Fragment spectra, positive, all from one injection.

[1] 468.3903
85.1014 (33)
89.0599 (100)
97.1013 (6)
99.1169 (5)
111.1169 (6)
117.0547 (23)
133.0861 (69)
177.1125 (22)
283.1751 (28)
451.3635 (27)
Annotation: Ion C24H54NO7+, likely [M+NH4]+ of C24H50O7; structure open. Likely class: Organooxygen compounds. RT = 10.7 min.
Chance of each structure for C24H50O7 [M+NH4]+: 38% Hexaethylene glycol monododecyl ether, CCCCCCCCCCCCOCCOCCOCCOCCOCCOCCO; 5% CCCCCCCCCCC(C)OCCOCCOCCOCCOCCOCCO (in silico); 57% none of these
Fragment ions: 451.3635: C24H51O7+; 283.1751: C12H27O7+; 117.0547: C5H9O3+; 111.1169: C8H15+; 99.1169: C7H15+; 97.1013: C7H13+; 85.1014: C6H13+

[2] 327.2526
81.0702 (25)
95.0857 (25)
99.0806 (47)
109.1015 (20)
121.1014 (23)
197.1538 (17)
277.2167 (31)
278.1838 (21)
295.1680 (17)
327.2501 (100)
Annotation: Ion C19H35O4+, likely [M+H]+ of C19H34O4; structure open. RT = 10.7 min.
Fragment ions: 327.2501: precursor; 277.2167: C18H29O2+; 197.1538: C12H21O2+; 121.1014: C9H13+; 109.1015: C8H13+; 99.0806: C6H11O+; 95.0857: C7H11+; 81.0702: C6H9+

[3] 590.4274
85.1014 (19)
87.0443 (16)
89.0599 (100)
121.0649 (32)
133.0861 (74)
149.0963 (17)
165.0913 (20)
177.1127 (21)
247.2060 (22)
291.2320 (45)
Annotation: [M+NH4]+ of C31H56O9; a weak lead is CCCCCCCCCc1ccc(OCCOCCOCCOCCOCCOCCOCCOCCO)cc1 or something close to it. Likely class: Phenol ethers. RT = 10.7 min.
Chance of each structure for C31H56O9 [M+NH4]+: 30% CCCCCCCCCc1ccc(OCCOCCOCCOCCOCCOCCOCCOCCO)cc1; 20% CCCCCCC(C)(C)c1ccc(OCCOCCOCCOCCOCCOCCOCCOCCO)cc1; 50% none of these
Fragment ions: 291.2320: C19H31O2+; 247.2060: C17H27O+; 165.0913: C10H13O2+; 149.0963: C10H13O+; 121.0649: C8H9O+; 87.0443: C4H7O2+; 85.1014: C6H13+

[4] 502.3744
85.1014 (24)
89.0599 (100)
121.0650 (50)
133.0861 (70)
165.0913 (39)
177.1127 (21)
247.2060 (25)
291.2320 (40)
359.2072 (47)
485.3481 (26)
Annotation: [M+NH4]+ of C27H48O7; a weak lead is CCCCCCCCCc1ccc(OCCOCCOCCOCCOCCOCCO)cc1 or something close to it. Likely class: Benzene and substituted derivatives. RT = 10.7 min.
Chance of each structure for C27H48O7 [M+NH4]+: 21% CCCCCCC(C)(C)c1ccc(OCCOCCOCCOCCOCCOCCO)cc1; 14% CCCCCCCCCc1ccc(OCCOCCOCCOCCOCCOCCO)cc1; 65% none of these
Fragment ions: 485.3481: C27H49O7+; 359.2072: C18H31O7+; 247.2060: C17H27O+; 165.0913: C10H13O2+; 121.0650: C8H9O+; 85.1014: C6H13+

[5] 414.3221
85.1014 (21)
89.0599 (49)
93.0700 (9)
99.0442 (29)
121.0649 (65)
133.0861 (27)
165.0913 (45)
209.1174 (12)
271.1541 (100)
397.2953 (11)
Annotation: Ion C23H44NO5+, likely [M+NH4]+ of C23H40O5; structure open. RT = 10.7 min.
Chance of each structure for C23H40O5 [M+NH4]+: 30% CCCCCCC(C)(C)c1ccc(OCCOCCOCCOCCO)cc1; 70% none of these
Fragment ions: 397.2953: C23H41O5+; 271.1541: C14H23O5+; 209.1174: C12H17O3+; 165.0913: C10H13O2+; 121.0649: C8H9O+; 99.0442: C5H7O2+; 93.0700: C7H9+; 85.1014: C6H13+

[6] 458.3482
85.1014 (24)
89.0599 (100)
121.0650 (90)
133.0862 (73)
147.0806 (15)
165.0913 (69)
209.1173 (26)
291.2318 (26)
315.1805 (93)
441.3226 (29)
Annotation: [M+NH4]+ of C25H44O6; a weak lead is CCCCCCCCCc1ccc(OCCOCCOCCOCCOCCO)cc1 or something close to it. Likely class: Benzene and substituted derivatives. RT = 10.7 min.
Chance of each structure for C25H44O6 [M+NH4]+: 28% CCCCCCC(C)(C)c1ccc(OCCOCCOCCOCCOCCO)cc1; 14% CCCCCCCCCc1ccc(OCCOCCOCCOCCOCCO)cc1; 58% none of these
Fragment ions: 441.3226: C25H45O6+; 315.1805: C16H27O6+; 209.1173: C12H17O3+; 165.0913: C10H13O2+; 147.0806: C10H11O+; 121.0650: C8H9O+; 85.1014: C6H13+

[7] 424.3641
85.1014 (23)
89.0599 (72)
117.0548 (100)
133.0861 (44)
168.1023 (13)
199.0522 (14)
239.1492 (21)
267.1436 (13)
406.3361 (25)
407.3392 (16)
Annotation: [M+NH4]+ of C22H46O6; probably Laureth-5, CCCCCCCCCCCCOCCOCCOCCOCCOCCO or a near isomer. Likely class: Organooxygen compounds. RT = 10.7 min.
Chance of each structure for C22H46O6 [M+NH4]+: 45% Laureth-5, CCCCCCCCCCCCOCCOCCOCCOCCOCCO; 4% CCCCCCCC(C)CCCOCCOCCOCCOCCOCCO; 3% CCCCCCC(C)CCCCOCCOCCOCCOCCOCCO; 48% none of these
Fragment ions: 407.3392: C22H47O6+; 239.1492: C10H23O6+; 168.1023: C9H14NO2+; 117.0548: C5H9O3+; 85.1014: C6H13+

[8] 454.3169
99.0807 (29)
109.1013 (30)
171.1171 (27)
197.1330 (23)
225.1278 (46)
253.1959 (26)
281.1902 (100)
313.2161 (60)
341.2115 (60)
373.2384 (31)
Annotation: Ion C25H44NO6+, likely [M+NH4]+ of C25H40O6; structure open. RT = 10.8 min.
Chance of each structure for C25H40O6 [M+NH4]+: 12% COC1CC2(OC)OC(OC)C3C(OC(C)=O)CC(C(C)=CCC=C(C)C)C3C2C1C; 88% none of these
Fragment ions: 373.2384: C23H33O4+; 341.2115: C22H29O3+; 225.1278: C16H17O+; 197.1330: C15H17+; 171.1171: C13H15+; 109.1013: C8H13+; 99.0807: C6H11O+

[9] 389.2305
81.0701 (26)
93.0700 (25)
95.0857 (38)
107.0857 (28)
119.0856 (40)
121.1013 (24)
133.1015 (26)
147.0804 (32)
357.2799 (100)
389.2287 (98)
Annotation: Ion formula probably C21H34NaO5+. This scan alone may not settle the call. RT = 10.8 min.
Fragment ions: 389.2287: precursor; 147.0804: C10H11O+; 133.1015: C10H13+; 121.1013: C9H13+; 119.0856: C9H11+; 107.0857: C8H11+; 95.0857: C7H11+; 93.0700: C7H9+; 81.0701: C6H9+

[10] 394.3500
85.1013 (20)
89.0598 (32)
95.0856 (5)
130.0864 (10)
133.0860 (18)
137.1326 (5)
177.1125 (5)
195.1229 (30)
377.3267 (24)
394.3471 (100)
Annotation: Fragments with one fitting formula: 137.1326 C10H17+, 133.0860 C6H13O3+, 130.0864 C6H12NO2+, 95.0856 C7H11+, 89.0598 C4H9O2+, 85.1013 C6H13+. Often a marker: 133.0860 (polyethylene glycol unit), 89.0598 (polyethylene glycol unit); isomers are possible. No formula scored well. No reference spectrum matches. RT = 10.8 min

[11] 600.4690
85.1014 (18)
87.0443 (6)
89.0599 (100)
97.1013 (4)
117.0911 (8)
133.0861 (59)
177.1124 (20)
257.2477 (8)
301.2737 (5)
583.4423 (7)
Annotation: [M+NH4]+ of C30H62O10; a weak lead is CCCCCCCCCCOCC(C)OCC(C)OCCOCCOCCOCCOCCOCCOCCO or something close to it. Likely class: Organooxygen compounds. RT = 10.8 min.
Chance of each structure for C30H62O10 [M+NH4]+: 50% CCCCCCCCCCOCC(C)OCC(C)OCCOCCOCCOCCOCCOCCOCCO; 3% Polidocanol, CCCCCCCCCCCCOCCOCCOCCOCCOCCOCCOCCOCCOCCO; 47% none of these
Fragment ions: 583.4423: C30H63O10+; 301.2737: C18H37O3+; 257.2477: C16H33O2+; 177.1124: C8H17O4+; 133.0861: C6H13O3+; 117.0911: C6H13O2+; 97.1013: C7H13+; 89.0599: C4H9O2+; 87.0443: C4H7O2+; 85.1014: C6H13+

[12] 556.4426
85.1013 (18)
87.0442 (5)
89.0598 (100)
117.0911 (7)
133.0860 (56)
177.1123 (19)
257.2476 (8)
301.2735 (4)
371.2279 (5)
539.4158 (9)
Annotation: [M+NH4]+ of C28H58O9; a weak lead is Octaethylene glycol monododecyl ether, CCCCCCCCCCCCOCCOCCOCCOCCOCCOCCOCCOCCO or something close to it. Likely class: Organooxygen compounds. RT = 10.8 min.
Chance of each structure for C28H58O9 [M+NH4]+: 58% Octaethylene glycol monododecyl ether, CCCCCCCCCCCCOCCOCCOCCOCCOCCOCCOCCOCCO; 42% none of these
Fragment ions: 539.4158: C28H59O9+; 371.2279: C16H35O9+; 301.2735: C18H37O3+; 257.2476: C16H33O2+; 177.1123: C8H17O4+; 133.0860: C6H13O3+; 117.0911: C6H13O2+; 89.0598: C4H9O2+; 87.0442: C4H7O2+; 85.1013: C6H13+

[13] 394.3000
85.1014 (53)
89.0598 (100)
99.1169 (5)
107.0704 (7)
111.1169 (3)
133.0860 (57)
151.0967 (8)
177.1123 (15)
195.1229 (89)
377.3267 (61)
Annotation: Fragments with one fitting formula: 133.0860 C6H13O3+, 107.0704 C4H11O3+, 89.0598 C4H9O2+, 85.1014 C6H13+. Often a marker: 133.0860 (polyethylene glycol unit), 89.0598 (polyethylene glycol unit); isomers are possible. No formula scored well. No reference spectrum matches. RT = 10.9 min

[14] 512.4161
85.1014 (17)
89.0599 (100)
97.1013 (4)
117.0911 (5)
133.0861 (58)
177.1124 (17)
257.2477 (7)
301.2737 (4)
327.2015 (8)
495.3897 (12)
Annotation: [M+NH4]+ of C26H54O8; probably Dodecylheptaglycol, CCCCCCCCCCCCOCCOCCOCCOCCOCCOCCOCCO or a near isomer. Likely class: Organooxygen compounds. RT = 10.9 min.
Chance of each structure for C26H54O8 [M+NH4]+: 70% Dodecylheptaglycol, CCCCCCCCCCCCOCCOCCOCCOCCOCCOCCOCCO; 30% none of these
Fragment ions: 495.3897: C26H55O8+; 327.2015: C14H31O8+; 257.2477: C16H33O2+; 177.1124: C8H17O4+; 133.0861: C6H13O3+; 117.0911: C6H13O2+; 97.1013: C7H13+; 89.0599: C4H9O2+; 85.1014: C6H13+

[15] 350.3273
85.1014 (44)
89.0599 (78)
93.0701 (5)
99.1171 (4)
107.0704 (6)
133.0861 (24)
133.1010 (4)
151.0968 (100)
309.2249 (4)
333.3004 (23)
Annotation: [M+NH4]+ of C19H40O4; a weak lead is 2-[2-(2-tridecoxyethoxy)ethoxy]ethanol, CCCCCCCCCCCCCOCCOCCOCCO or something close to it. Likely class: Organooxygen compounds. RT = 10.9 min.
Chance of each structure for C19H40O4 [M+NH4]+: 57% 2-[2-(2-tridecoxyethoxy)ethoxy]ethanol, CCCCCCCCCCCCCOCCOCCOCCO; 43% none of these
Fragment ions: 333.3004: C19H41O4+; 151.0968: C6H15O4+; 133.1010: C10H13+; 107.0704: C4H11O3+; 93.0701: C7H9+; 85.1014: C6H13+

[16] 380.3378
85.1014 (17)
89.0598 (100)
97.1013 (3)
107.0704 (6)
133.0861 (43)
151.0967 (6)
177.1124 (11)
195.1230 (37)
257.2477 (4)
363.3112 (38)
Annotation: [M+NH4]+ of C20H42O5; probably 3,6,9,12-Tetraoxatetracosan-1-ol, CCCCCCCCCCCCOCCOCCOCCOCCO or a near isomer. Likely class: Organooxygen compounds. RT = 10.9 min.
Chance of each structure for C20H42O5 [M+NH4]+: 77% 3,6,9,12-Tetraoxatetracosan-1-ol, CCCCCCCCCCCCOCCOCCOCCOCCO; 5% 2-[2-[2-[2-(5-methylundecoxy)ethoxy]ethoxy]ethoxy]ethanol, CCCCCCC(C)CCCCOCCOCCOCCOCCO; 18% none of these
Fragment ions: 363.3112: C20H43O5+; 195.1230: C8H19O5+; 151.0967: C6H15O4+; 107.0704: C4H11O3+; 85.1014: C6H13+

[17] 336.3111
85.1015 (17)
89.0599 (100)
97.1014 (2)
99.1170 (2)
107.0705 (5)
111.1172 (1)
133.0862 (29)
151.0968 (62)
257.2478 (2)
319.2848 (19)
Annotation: [M+NH4]+ of C18H38O4; probably Triethylene Glycol Monododecyl Ether, CCCCCCCCCCCCOCCOCCOCCO or a near isomer. Likely class: Organooxygen compounds. RT = 10.9 min.
Chance of each structure for C18H38O4 [M+NH4]+: 72% Triethylene Glycol Monododecyl Ether, CCCCCCCCCCCCOCCOCCOCCO; 6% 2-[2-[2-(10-methylundecoxy)ethoxy]ethoxy]ethanol, CC(C)CCCCCCCCCOCCOCCOCCO; 5% 2-[2-[2-(3-methylundecoxy)ethoxy]ethoxy]ethanol, CCCCCCCCC(C)CCOCCOCCOCCO; 4% 2-[2-[2-(9-methylundecoxy)ethoxy]ethoxy]ethanol, CCC(C)CCCCCCCCOCCOCCOCCO; 3% 2-[2-[2-(5-methylundecoxy)ethoxy]ethoxy]ethanol, CCCCCCC(C)CCCCOCCOCCOCCO; 10% none of these
Fragment ions: 319.2848: C18H39O4+; 151.0968: C6H15O4+; 107.0705: C4H11O3+; 85.1015: C6H13+

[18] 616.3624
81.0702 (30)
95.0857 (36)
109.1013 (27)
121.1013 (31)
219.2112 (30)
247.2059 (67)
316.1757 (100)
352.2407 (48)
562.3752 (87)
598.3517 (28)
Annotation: Mass differences fit H2O to 598.3517. Fragments with one fitting formula: 121.1013 C9H13+, 109.1013 C8H13+, 95.0857 C7H11+, 81.0702 C6H9+. No formula scored well. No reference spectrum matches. RT = 10.9 min

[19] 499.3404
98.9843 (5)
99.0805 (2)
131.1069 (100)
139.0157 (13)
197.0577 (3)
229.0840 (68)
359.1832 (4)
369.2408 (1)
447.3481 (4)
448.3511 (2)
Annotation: Ion formula probably C24H52O8P+. Likely class: Organic phosphoric acids and derivatives. RT = 11.0 min.
Fragment ions: 229.0840: C7H18O6P+; 139.0157: C3H8O4P+; 131.1069: C7H15O2+; 98.9843: H4O4P+

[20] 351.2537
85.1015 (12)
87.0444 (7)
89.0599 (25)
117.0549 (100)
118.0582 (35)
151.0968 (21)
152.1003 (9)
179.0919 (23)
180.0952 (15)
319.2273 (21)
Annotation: Ion formula probably C21H35O4+. RT = 11.0 min.
Fragment ions: 319.2273: C20H31O3+; 151.0968: C6H15O4+; 117.0549: C5H9O3+; 87.0444: C4H7O2+; 85.1015: C6H13+

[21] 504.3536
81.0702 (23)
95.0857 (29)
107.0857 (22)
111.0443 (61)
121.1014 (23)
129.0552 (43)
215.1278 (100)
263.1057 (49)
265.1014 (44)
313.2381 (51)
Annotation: Ion C26H50NO8+, likely [M+NH4]+ of C26H46O8; structure open. RT = 11.0 min.
Fragment ions: 313.2381: C18H33O4+; 215.1278: C11H19O4+; 129.0552: C6H9O3+; 121.1014: C9H13+; 111.0443: C6H7O2+; 107.0857: C8H11+; 95.0857: C7H11+; 81.0702: C6H9+

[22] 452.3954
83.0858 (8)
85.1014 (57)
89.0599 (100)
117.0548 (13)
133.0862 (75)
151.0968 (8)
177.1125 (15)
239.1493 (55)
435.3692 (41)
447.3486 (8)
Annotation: [M+NH4]+ of C24H50O6; a weak lead is CCCCCCCCCCCCCCOCCOCCOCCOCCOCCO or something close to it. Likely class: Organooxygen compounds. RT = 11.0 min.
Chance of each structure for C24H50O6 [M+NH4]+: 67% CCCCCCCCCCCCCCOCCOCCOCCOCCOCCO; 33% none of these
Fragment ions: 435.3692: C24H51O6+; 239.1493: C10H23O6+; 151.0968: C6H15O4+; 117.0548: C5H9O3+; 85.1014: C6H13+; 83.0858: C6H11+

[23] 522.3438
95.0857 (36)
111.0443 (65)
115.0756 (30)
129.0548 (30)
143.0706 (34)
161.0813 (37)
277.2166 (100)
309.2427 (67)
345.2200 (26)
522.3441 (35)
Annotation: Ion formula probably C29H48NO7+. RT = 11.1 min.
Fragment ions: 522.3441: precursor; 309.2427: C19H33O3+; 277.2166: C18H29O2+; 161.0813: C7H13O4+; 143.0706: C7H11O3+; 129.0548: C6H9O3+; 115.0756: C6H11O2+; 111.0443: C6H7O2+; 95.0857: C7H11+

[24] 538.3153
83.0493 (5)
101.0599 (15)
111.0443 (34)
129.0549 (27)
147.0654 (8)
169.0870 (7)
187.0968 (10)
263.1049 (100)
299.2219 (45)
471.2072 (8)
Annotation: Ion formula probably C30H45NNaO6+. Another ion of the same compound would help confirm this. RT = 11.1 min.
Fragment ions: 299.2219: C17H31O4+; 263.1049: C16H16NaO2+; 187.0968: C9H15O4+; 169.0870: C9H13O3+; 147.0654: C6H11O4+; 129.0549: C6H9O3+; 111.0443: C6H7O2+; 101.0599: C5H9O2+; 83.0493: C5H7O+

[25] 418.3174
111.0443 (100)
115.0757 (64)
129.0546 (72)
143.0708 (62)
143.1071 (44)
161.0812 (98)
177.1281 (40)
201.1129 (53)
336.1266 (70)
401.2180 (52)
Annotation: Ion C22H44NO6+, likely [M+NH4]+ of C22H40O6; structure open. This scan alone may not settle the call. RT = 11.1 min.
Fragment ions: 201.1129: C10H17O4+; 177.1281: C12H17O+; 161.0812: C7H13O4+; 143.1071: C8H15O2+; 143.0708: C7H11O3+; 129.0546: C6H9O3+; 115.0757: C6H11O2+; 111.0443: C6H7O2+

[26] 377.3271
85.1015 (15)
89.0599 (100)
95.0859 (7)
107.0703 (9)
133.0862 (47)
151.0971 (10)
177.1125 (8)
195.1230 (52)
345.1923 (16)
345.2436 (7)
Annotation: [M+H]+ of C21H44O5; a weak lead is 2-[2-[2-(2-tridecoxyethoxy)ethoxy]ethoxy]ethanol, CCCCCCCCCCCCCOCCOCCOCCOCCO or something close to it. Likely class: Organooxygen compounds. RT = 11.1 min.
Chance of each structure for C21H44O5 [M+H]+: 61% 2-[2-[2-(2-tridecoxyethoxy)ethoxy]ethoxy]ethanol, CCCCCCCCCCCCCOCCOCCOCCOCCO; 39% none of these
Fragment ions: 195.1230: C8H19O5+; 151.0971: C6H15O4+; 107.0703: C4H11O3+; 95.0859: C7H11+; 85.1015: C6H13+

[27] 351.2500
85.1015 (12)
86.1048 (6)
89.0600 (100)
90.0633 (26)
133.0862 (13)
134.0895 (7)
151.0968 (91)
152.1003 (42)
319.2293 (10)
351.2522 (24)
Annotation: Fragments with one fitting formula: 151.0968 C6H15O4+, 133.0862 C6H13O3+, 89.0600 C4H9O2+, 85.1015 C6H13+. Often a marker: 89.0600 (polyethylene glycol unit); isomers are possible. No formula scored well. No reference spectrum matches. RT = 11.1 min

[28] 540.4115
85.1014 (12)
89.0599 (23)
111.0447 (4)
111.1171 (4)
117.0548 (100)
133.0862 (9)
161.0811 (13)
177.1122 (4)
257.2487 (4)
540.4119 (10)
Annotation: [M+NH4]+ of C27H54O9; probably CCCCCCCCCCCCOCCOCCOCCOCCOCCOCCOCC(=O)OC or a near isomer. Likely class: Carboxylic acids and derivatives. RT = 11.1 min.
Chance of each structure for C27H54O9 [M+NH4]+: 73% CCCCCCCCCCCCOCCOCCOCCOCCOCCOCCOCC(=O)OC; 27% none of these
Fragment ions: 540.4119: precursor; 161.0811: C7H13O4+; 133.0862: C6H13O3+; 117.0548: C5H9O3+; 89.0599: C4H9O2+; 85.1014: C6H13+

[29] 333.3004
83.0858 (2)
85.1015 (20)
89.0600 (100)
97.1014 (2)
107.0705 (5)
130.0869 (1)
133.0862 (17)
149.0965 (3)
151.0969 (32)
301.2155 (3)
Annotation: [M+H]+ of C19H40O4; a weak lead is 2-[2-(2-tridecoxyethoxy)ethoxy]ethanol, CCCCCCCCCCCCCOCCOCCOCCO or something close to it. Likely class: Organooxygen compounds. RT = 11.1 min.
Chance of each structure for C19H40O4 [M+H]+: 62% 2-[2-(2-tridecoxyethoxy)ethoxy]ethanol, CCCCCCCCCCCCCOCCOCCOCCO; 4% 2-[2-[2-(11-methyldodecoxy)ethoxy]ethoxy]ethanol, CC(C)CCCCCCCCCCOCCOCCOCCO; 34% none of these
Fragment ions: 151.0969: C6H15O4+; 107.0705: C4H11O3+; 85.1015: C6H13+

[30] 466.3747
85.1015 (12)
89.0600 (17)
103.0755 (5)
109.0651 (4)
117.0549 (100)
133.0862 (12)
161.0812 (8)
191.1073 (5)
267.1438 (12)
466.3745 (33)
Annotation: [M+NH4]+ of C24H48O7; a weak lead is CCCCCCCCCCCCCOCCOCCOCCOCCOCC(=O)OC or something close to it. Likely class: Carboxylic acids and derivatives. RT = 11.1 min.
Chance of each structure for C24H48O7 [M+NH4]+: 61% CCCCCCCCCCCCCOCCOCCOCCOCCOCC(=O)OC; 39% none of these
Fragment ions: 466.3745: precursor; 267.1438: C11H23O7+; 191.1073: C12H15O2+; 161.0812: C7H13O4+; 117.0549: C5H9O3+; 103.0755: C5H11O2+; 85.1015: C6H13+

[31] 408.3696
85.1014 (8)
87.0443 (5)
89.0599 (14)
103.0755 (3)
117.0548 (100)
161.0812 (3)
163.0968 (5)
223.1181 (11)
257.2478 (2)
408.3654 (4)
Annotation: Ion C22H50NO5+, likely [M+NH4]+ of C22H46O5; structure open. Likely class: Organooxygen compounds. This scan alone may not settle the call. RT = 11.1 min.
Chance of each structure for C22H46O5 [M+NH4]+: 24% 2-[2-[2-(2-tetradecoxyethoxy)ethoxy]ethoxy]ethanol, CCCCCCCCCCCCCCOCCOCCOCCOCCO; 76% none of these
Fragment ions: 408.3654: precursor; 163.0968: C7H15O4+; 117.0548: C5H9O3+; 87.0443: C4H7O2+; 85.1014: C6H13+

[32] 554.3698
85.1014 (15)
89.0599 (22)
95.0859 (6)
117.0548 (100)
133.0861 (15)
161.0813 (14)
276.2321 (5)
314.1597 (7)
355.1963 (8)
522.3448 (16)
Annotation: Ion formula probably C30H52NO8+. RT = 11.1 min.
Fragment ions: 522.3448: C29H48NO7+; 314.1597: C15H24NO6+; 276.2321: C18H30NO+; 161.0813: C7H13O4+; 117.0548: C5H9O3+; 95.0859: C7H11+; 85.1014: C6H13+

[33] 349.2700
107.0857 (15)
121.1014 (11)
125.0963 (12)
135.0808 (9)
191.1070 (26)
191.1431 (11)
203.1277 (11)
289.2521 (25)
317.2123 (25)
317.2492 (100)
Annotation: Fragments with one fitting formula: 135.0808 C9H11O+, 125.0963 C8H13O+, 121.1014 C9H13+, 107.0857 C8H11+. No formula scored well. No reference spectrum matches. RT = 11.2 min

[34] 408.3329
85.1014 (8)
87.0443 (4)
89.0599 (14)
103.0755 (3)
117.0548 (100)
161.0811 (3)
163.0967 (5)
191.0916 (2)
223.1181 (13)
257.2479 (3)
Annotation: [M+NH4]+ of C21H42O6; probably methyl 2-[2-[2-(2-dodecoxyethoxy)ethoxy]ethoxy]acetate, CCCCCCCCCCCCOCCOCCOCCOCC(=O)OC or a near isomer. Likely class: Carboxylic acids and derivatives. RT = 11.2 min.
Chance of each structure for C21H42O6 [M+NH4]+: 73% methyl 2-[2-[2-(2-dodecoxyethoxy)ethoxy]ethoxy]acetate, CCCCCCCCCCCCOCCOCCOCCOCC(=O)OC; 27% none of these
Fragment ions: 223.1181: C9H19O6+; 163.0967: C7H15O4+; 117.0548: C5H9O3+; 87.0443: C4H7O2+; 85.1014: C6H13+

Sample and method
Source given for the study: environmental samples
Acquired on: Q Exactive
Setting: coral reef, Moorea
Material: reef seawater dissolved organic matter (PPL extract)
Extract: solid-phase extraction (PPL)
Title: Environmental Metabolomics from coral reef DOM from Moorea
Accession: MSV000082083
